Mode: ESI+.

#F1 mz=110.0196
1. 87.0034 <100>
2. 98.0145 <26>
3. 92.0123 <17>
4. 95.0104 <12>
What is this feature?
Probably not a sample metabolite as such: magnesium adduct ion, MgC2H7O2Na+. A better scan would help confirm this. Retention 2.7 min.

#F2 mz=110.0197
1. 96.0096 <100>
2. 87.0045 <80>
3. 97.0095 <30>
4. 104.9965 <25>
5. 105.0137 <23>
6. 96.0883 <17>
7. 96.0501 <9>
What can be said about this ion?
Probably not a sample metabolite as such: magnesium adduct ion, MgC2H7O2Na+. A better scan would help confirm this. Retention 2.7 min.

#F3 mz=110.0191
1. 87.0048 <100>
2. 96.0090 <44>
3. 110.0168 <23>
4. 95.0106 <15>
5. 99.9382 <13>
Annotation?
Probably not a sample metabolite as such: magnesium adduct ion, MgC2H7O2Na+. A better scan would help confirm this. Retention 2.8 min.

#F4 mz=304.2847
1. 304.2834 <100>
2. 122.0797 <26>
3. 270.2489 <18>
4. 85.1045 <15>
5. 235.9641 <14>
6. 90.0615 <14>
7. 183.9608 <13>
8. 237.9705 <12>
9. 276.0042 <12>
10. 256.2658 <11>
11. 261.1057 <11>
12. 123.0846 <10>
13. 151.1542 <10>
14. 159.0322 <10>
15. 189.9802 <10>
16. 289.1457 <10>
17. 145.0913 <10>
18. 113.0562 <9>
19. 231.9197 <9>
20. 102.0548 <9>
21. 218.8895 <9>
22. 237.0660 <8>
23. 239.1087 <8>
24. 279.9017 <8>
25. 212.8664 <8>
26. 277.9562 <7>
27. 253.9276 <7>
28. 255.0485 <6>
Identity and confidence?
Best ion formula, uncertain: C17H38NO3+. A better scan would help confirm this. Retention 3.0 min.

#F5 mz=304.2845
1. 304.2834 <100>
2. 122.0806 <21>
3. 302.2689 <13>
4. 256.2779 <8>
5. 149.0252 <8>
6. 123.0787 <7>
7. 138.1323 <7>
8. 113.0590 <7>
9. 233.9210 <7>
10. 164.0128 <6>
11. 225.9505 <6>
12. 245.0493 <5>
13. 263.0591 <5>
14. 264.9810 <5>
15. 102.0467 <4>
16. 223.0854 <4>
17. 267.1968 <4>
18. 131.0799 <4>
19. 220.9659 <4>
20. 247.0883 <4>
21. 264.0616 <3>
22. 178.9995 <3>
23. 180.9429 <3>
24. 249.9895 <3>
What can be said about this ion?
Best ion formula, uncertain: C17H38NO3+. A better scan would help confirm this. Retention 3.0 min.

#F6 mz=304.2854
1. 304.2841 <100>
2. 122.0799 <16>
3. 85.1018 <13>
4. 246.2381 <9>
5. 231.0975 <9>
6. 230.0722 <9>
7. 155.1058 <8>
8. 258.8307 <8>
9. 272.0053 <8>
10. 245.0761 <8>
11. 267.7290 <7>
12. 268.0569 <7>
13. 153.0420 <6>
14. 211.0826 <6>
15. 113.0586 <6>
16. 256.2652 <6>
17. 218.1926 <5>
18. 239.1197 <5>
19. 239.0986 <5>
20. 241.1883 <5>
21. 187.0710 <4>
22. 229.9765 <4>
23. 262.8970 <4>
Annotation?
Best ion formula, uncertain: C17H38NO3+. A better scan would help confirm this. Retention 3.1 min.

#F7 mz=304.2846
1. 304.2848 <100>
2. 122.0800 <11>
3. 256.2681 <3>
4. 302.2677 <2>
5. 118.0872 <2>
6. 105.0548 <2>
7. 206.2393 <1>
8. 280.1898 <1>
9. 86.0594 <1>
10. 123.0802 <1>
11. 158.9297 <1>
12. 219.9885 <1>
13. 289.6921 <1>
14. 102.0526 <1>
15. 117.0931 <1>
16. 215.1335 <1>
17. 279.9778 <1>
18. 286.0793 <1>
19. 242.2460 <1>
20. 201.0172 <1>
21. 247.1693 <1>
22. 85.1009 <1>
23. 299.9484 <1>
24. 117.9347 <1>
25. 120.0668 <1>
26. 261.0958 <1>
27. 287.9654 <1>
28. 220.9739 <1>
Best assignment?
Best ion formula, uncertain: C17H38NO3+. Retention 3.1 min.

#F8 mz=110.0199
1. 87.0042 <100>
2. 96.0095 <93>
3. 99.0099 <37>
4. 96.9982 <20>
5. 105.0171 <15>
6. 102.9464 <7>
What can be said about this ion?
Probably not a sample metabolite as such: magnesium adduct ion, MgC2H7O2Na+. A better scan would help confirm this. Retention 3.1 min.

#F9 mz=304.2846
1. 304.2845 <100> C17H38NO3+ precursor
2. 256.2645 <20> C16H34NO+ (loss of CH4O2)
3. 257.2663 <3>
4. 122.0816 <2> C4H12NO3+
5. 118.0853 <1> C5H12NO2+
6. 88.0746 <1> C4H10NO+
7. 256.2023 <1>
8. 174.9600 <1>
9. 242.2551 <1>
10. 262.3182 <1>
Identity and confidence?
[M+H]+ of C17H37NO3; a weak lead is N,N-bis(2-hydroxyethyl)tridecan-1-amine oxide, CCCCCCCCCCCCC[N+]([O-])(CCO)CCO or something close to it. Retention 3.2 min.
Ranked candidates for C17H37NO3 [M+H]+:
N,N-bis(2-hydroxyethyl)tridecan-1-amine oxide, CCCCCCCCCCCCC[N+]([O-])(CCO)CCO (40%)
something else (60%)

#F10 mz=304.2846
1. 304.2849 <100> C17H38NO3+ precursor
2. 256.2631 <18> C16H34NO+ (loss of CH4O2)
3. 257.2692 <2>
4. 122.0810 <1> C4H12NO3+
5. 118.0869 <1> C5H12NO2+
6. 286.2745 <1> C17H36NO2+ (loss of H2O)
7. 88.0769 <1>
8. 242.2414 <1>
What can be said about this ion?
[M+H]+ of C17H37NO3; a weak lead is N,N-bis(2-hydroxyethyl)tridecan-1-amine oxide, CCCCCCCCCCCCC[N+]([O-])(CCO)CCO or something close to it. Retention 3.2 min.
Ranked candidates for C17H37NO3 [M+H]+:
N,N-bis(2-hydroxyethyl)tridecan-1-amine oxide, CCCCCCCCCCCCC[N+]([O-])(CCO)CCO (40%)
something else (60%)

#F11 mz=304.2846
1. 304.2845 <100> C17H38NO3+ precursor
2. 256.2644 <23> C16H34NO+ (loss of CH4O2)
3. 257.2705 <5>
4. 122.0821 <4> C4H12NO3+
5. 302.2729 <3>
6. 116.0707 <2> C5H10NO2+
7. 118.0867 <2> C5H12NO2+
8. 286.2706 <1>
9. 88.0761 <1>
10. 302.2319 <1>
11. 248.9872 <1>
12. 104.0707 <1>
Which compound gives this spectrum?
[M+H]+ of C17H37NO3; a weak lead is N,N-bis(2-hydroxyethyl)tridecan-1-amine oxide, CCCCCCCCCCCCC[N+]([O-])(CCO)CCO or something close to it. Retention 3.2 min.
Ranked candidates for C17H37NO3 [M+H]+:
N,N-bis(2-hydroxyethyl)tridecan-1-amine oxide, CCCCCCCCCCCCC[N+]([O-])(CCO)CCO (39%)
something else (61%)

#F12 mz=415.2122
1. 119.0850 <100> C9H11+
2. 120.0892 <23>
3. 135.0791 <16>
4. 415.2172 <12> C24H31O6+ precursor
5. 281.1479 <12>
6. 133.0691 <11>
7. 368.9122 <10>
8. 389.8912 <10>
9. 262.9121 <10>
10. 124.9857 <9>
11. 367.0964 <9>
12. 390.9319 <8>
13. 205.0110 <8>
14. 241.0094 <8>
15. 345.8468 <8>
16. 413.2649 <7>
17. 135.0031 <7>
18. 147.0664 <7> C6H11O4+
19. 229.9661 <7>
20. 295.0573 <7>
21. 384.2666 <7>
22. 284.2667 <7>
23. 339.2273 <7>
24. 190.0755 <6>
25. 235.8767 <6>
26. 282.1395 <6>
27. 337.0153 <6>
28. 354.2547 <6>
What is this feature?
C24H31O6+; most likely C24H30O6 as [M+H]+. No structure assigned. Retention 3.2 min.

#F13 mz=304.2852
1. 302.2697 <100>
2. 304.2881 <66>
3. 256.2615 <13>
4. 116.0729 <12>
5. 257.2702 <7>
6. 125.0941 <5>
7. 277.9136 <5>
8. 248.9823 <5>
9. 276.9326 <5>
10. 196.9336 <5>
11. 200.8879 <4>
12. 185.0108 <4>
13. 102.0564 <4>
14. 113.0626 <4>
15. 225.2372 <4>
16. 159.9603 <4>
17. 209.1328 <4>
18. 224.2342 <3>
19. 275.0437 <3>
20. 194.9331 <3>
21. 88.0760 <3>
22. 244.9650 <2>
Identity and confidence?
Best ion formula, uncertain: C17H38NO3+. A better scan would help confirm this. Retention 3.2 min.

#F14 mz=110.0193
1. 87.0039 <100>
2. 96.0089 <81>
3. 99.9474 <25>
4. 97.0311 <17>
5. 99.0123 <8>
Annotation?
Probably not a sample metabolite as such: magnesium adduct ion, MgC2H7O2Na+. A better scan would help confirm this. Retention 3.3 min.

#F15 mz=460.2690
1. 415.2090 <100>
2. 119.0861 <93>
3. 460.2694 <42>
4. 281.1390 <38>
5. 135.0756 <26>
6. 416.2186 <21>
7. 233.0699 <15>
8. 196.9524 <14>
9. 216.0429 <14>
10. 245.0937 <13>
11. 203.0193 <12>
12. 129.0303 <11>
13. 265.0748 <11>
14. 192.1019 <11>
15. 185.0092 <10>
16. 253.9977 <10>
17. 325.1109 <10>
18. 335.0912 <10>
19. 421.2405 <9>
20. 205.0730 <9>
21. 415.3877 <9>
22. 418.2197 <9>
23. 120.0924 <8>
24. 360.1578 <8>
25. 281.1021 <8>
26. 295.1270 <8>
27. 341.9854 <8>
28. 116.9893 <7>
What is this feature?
Precursor loses C2H7N to 415.2090. Retention 3.4 min.

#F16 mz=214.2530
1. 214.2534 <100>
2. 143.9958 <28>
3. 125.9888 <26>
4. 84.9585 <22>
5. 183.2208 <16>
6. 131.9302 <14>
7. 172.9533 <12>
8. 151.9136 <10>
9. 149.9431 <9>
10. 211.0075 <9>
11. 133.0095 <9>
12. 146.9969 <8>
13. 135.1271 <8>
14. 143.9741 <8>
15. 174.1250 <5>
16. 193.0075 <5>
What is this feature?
Best ion formula, uncertain: C14H32N+. Retention 3.5 min.

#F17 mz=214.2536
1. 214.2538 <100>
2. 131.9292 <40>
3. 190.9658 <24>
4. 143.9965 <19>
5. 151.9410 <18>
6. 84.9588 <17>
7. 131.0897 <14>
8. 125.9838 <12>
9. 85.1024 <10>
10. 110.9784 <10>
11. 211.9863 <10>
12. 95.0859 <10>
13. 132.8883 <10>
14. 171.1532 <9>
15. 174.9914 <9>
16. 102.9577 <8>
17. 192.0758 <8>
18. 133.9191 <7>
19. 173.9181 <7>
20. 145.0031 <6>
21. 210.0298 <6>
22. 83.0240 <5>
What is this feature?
Best ion formula, uncertain: C14H32N+. Some main peaks are unassigned, so the spectrum may be mixed. Retention 3.5 min.

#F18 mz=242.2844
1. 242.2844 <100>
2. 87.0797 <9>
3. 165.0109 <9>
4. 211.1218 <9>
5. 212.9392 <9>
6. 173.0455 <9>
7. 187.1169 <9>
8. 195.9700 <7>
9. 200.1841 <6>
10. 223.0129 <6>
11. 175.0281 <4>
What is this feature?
Best ion formula, uncertain: C16H36N+. Retention 3.5 min.

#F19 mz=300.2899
1. 282.2807 <100> C18H36NO+ (loss of H2O)
2. 283.2822 <15>
3. 97.0655 <14> C6H9O+
4. 264.2543 <14>
5. 264.2859 <13>
6. 252.2698 <12> C17H34N+ (loss of CH4O2)
7. 276.0132 <11>
8. 270.0236 <10>
9. 165.0738 <10>
10. 269.0124 <9>
11. 150.9766 <9>
12. 176.9419 <9>
13. 265.2706 <8>
14. 249.0643 <7>
15. 258.9906 <7>
16. 208.1228 <7>
17. 211.2077 <7> C14H27O+ (loss of C4H11NO)
18. 231.1017 <7>
19. 149.9387 <6>
20. 236.0190 <6>
21. 258.2499 <6>
22. 270.9406 <6>
23. 169.9616 <6>
24. 283.9101 <6>
25. 170.9813 <5>
26. 275.2547 <5>
27. 137.1340 <5> C10H17+
28. 259.1342 <4>
Which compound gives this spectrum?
C18H38NO2+; most likely C18H37NO2 as [M+H]+. No structure assigned. Retention 3.6 min.

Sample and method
Source: Mus musculus
MS platform: Bruker impact HD (Q-TOF)
Time: embryonic day 17.5
Data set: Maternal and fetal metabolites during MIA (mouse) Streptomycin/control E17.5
